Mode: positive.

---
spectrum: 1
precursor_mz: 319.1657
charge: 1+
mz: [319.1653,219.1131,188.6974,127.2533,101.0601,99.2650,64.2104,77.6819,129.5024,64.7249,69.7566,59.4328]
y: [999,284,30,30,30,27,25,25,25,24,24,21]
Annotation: Likely formula C17H22N2O4 ([M+H]+, ion C17H23N2O4+). A better scan would help confirm this. Elutes at 133 s.
Fragment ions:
319.1653: precursor
219.1131: C12H15N2O2+
101.0601: C5H9O2+

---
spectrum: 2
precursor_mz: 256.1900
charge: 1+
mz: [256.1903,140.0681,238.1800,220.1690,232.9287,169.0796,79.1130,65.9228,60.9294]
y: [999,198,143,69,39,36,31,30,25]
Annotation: Ion formula probably C14H26NO3+. Elutes at 129 s.

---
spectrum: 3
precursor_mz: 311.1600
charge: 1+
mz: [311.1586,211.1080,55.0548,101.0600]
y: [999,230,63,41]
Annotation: Likely formula C15H22N2O5 ([M+H]+, ion C15H23N2O5+). A better scan would help confirm this. Elutes at 137 s.
Fragment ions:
311.1586: precursor
211.1080: C10H15N2O3+
101.0600: C5H9O2+
55.0548: C4H7+

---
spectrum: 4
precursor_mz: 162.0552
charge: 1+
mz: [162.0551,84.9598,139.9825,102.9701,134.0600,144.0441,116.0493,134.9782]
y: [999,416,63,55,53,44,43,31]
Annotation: Ion formula probably C9H8NO2+. Elutes at 88 s.

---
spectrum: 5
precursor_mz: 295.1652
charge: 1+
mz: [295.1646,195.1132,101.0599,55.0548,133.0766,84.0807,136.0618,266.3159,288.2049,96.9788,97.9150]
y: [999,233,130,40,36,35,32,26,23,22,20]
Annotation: The ion is C15H23N2O4+. A better scan would help confirm this. Elutes at 128 s.
Fragment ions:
295.1646: precursor
195.1132: C10H15N2O2+
133.0766: C8H9N2+
101.0599: C5H9O2+
84.0807: C5H10N+
55.0548: C4H7+

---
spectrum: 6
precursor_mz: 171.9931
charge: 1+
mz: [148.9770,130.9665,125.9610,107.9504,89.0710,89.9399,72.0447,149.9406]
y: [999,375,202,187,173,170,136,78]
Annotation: Reads as inorganic or metal-containing ion. Elutes at 91 s.

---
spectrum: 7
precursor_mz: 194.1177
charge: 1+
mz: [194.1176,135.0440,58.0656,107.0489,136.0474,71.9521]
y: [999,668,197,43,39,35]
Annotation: Tentatively (4-carboxyphenyl)methyl-trimethylazanium, C[N+](C)(C)Cc1ccc(C(=O)O)cc1 (C11H16NO2, [M]+). Elutes at 111 s.
Fragment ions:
194.1176: precursor
135.0440: C8H7O2+ (loss of C3H9N)
107.0489: C7H7O+ (loss of C4H9NO)
58.0656: C3H8N+
Candidates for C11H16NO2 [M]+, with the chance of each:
0.58 (4-carboxyphenyl)methyl-trimethylazanium, C[N+](C)(C)Cc1ccc(C(=O)O)cc1
0.06 (3-carboxyphenyl)methyl-trimethylazanium, C[N+](C)(C)Cc1cccc(C(=O)O)c1
0.36 not listed

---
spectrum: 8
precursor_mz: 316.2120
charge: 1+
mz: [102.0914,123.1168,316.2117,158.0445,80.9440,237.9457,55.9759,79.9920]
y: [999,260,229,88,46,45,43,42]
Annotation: Ion formula probably C16H30NO5+. Elutes at 125 s.
Fragment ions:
316.2117: precursor
158.0445: C6H8NO4+
123.1168: C9H15+
102.0914: C5H12NO+
Candidates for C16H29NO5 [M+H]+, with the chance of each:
0.13 COC(=O)CCC(=O)OCCN1C(C)(C)CC(O)CC1(C)C
0.87 not listed

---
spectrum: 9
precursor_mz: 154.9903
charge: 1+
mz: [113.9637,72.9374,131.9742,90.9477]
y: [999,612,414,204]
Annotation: Reads as inorganic or metal-containing ion. Elutes at 108 s.

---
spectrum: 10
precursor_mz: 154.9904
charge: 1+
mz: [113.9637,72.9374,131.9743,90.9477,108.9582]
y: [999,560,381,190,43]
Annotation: Reads as inorganic or metal-containing ion. Elutes at 131 s.

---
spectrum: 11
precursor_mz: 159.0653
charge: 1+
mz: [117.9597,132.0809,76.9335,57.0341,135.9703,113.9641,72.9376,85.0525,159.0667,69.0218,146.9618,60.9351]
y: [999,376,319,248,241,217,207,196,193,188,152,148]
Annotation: Ion formula probably C7H11O4+. A better scan would help confirm this. Elutes at 116 s.

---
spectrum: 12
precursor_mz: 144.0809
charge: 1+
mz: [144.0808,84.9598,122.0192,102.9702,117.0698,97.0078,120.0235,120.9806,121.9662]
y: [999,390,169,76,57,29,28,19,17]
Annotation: Reads as inorganic or metal-containing ion. A better scan would help confirm this. Elutes at 92 s.

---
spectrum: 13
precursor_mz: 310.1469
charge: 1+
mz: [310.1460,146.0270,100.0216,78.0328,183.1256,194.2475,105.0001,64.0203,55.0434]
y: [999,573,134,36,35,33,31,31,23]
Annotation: Ion formula probably C16H24NO3S+. A better scan would help confirm this. Elutes at 115 s.
Fragment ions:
310.1460: precursor
146.0270: C5H8NO2S+
105.0001: C3H5O2S+
100.0216: C4H6NS+
78.0328: C5H4N+
Candidates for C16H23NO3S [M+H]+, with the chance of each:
0.24 CCC(C)(C)c1ccc(OCC2NC(C(=O)O)CS2)cc1
0.07 Cc1ccc(C(C)(C)C)c(OCC2NC(C(=O)O)CS2)c1
0.69 not listed

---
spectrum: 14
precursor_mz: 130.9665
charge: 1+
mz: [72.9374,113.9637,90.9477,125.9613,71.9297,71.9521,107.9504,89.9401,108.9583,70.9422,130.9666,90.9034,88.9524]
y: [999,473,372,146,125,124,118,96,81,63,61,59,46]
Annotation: Reads as inorganic or metal-containing ion. Elutes at 100 s.

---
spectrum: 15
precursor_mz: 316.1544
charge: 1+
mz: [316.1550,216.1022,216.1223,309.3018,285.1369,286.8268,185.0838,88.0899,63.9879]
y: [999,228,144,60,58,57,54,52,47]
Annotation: Ion formula probably C18H22NO4+. Elutes at 87 s.
Fragment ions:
316.1550: precursor
285.1369: C17H19NO3+•
216.1223: C10H18NO4+
216.1022: C13H14NO2+
185.0838: C12H11NO+•

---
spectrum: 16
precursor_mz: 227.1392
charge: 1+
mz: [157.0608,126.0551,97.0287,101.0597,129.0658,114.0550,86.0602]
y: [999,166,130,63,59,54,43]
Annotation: Tentatively pentobarbital, CCCC(C)C1(CC)C(=O)NC(=O)NC1=O (C11H18N2O3, [M+H]+). Elutes at 106 s.
Fragment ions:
157.0608: C6H9N2O3+ (loss of C5H10)
129.0658: C5H9N2O2+ (loss of C6H10O)
126.0551: C6H8NO2+
114.0550: C5H8NO2+
101.0597: C5H9O2+
97.0287: C5H5O2+
86.0602: C4H8NO+
Candidates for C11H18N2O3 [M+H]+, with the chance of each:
0.61 pentobarbital, CCCC(C)C1(CC)C(=O)NC(=O)NC1=O
0.14 Amobarbital, CCC1(CCC(C)C)C(=O)N=C(O)NC1=O
0.08 5-ethyl-5-pentan-3-yl-1,3-diazinane-2,4,6-trione, CCC(CC)C1(CC)C(=O)NC(=O)NC1=O
0.17 not listed

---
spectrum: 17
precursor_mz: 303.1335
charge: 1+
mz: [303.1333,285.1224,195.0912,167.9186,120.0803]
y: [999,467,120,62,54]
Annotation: Likely formula C16H18N2O4 ([M+H]+, ion C16H19N2O4+). Elutes at 132 s.
Fragment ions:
303.1333: precursor
285.1224: C16H17N2O3+ (loss of H2O)
195.0912: C13H11N2+
120.0803: C8H10N+
Candidates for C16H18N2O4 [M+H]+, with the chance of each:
0.07 O=[N+]([O-])c1ccc(CCNCC(O)c2ccccc2)cc1O (in silico)
0.03 2-[[2-hydroxy-2-(4-nitrophenyl)ethyl]amino]-1-phenylethanol, O=[N+]([O-])c1ccc(C(O)CNCC(O)c2ccccc2)cc1 (in silico)
0.90 not listed

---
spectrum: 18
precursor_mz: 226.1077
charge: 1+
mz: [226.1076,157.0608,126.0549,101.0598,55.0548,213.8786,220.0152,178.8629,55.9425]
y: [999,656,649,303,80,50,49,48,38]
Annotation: Ion formula probably C11H16NO4+. A better scan would help confirm this. Elutes at 127 s.
Fragment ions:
226.1076: precursor
126.0549: C6H8NO2+
101.0598: C5H9O2+
55.0548: C4H7+

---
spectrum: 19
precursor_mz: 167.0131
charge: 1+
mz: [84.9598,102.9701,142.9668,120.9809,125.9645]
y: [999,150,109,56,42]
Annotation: Reads as calcium adduct ion (CaC5H7N2O2+). Elutes at 135 s.

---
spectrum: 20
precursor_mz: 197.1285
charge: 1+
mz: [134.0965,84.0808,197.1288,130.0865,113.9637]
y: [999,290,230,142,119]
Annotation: Likely alpha-Amino-1H-pyrrole-1-hexanoic acid, NC(CCCCn1cccc1)C(=O)O (C10H16N2O2, [M+H]+). Likely class: Carboxylic acids and derivatives. Elutes at 84 s.
Fragment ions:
197.1288: precursor
134.0965: C9H12N+ (loss of CH5NO2)
130.0865: C6H12NO2+ (loss of C4H5N)
84.0808: C5H10N+
Candidates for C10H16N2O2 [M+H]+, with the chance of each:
0.71 alpha-Amino-1H-pyrrole-1-hexanoic acid, NC(CCCCn1cccc1)C(=O)O
0.29 not listed

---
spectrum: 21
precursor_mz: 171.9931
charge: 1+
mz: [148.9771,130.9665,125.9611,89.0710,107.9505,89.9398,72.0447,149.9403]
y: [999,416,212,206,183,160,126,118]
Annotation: Reads as inorganic or metal-containing ion. Elutes at 113 s.

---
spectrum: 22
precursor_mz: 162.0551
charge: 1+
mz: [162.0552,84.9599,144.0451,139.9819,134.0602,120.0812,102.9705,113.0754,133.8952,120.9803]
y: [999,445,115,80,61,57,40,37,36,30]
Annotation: Ion formula probably C9H8NO2+. Elutes at 109 s.

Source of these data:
Organism or sample type: Rattus
Acquired on: Q Exactive
Preparation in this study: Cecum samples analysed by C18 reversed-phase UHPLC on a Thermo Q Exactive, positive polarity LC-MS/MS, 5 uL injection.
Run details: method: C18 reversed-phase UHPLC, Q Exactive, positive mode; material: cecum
Project: SEED - Rat Cecum
Keywords: SEED, CMI, rat, cecum
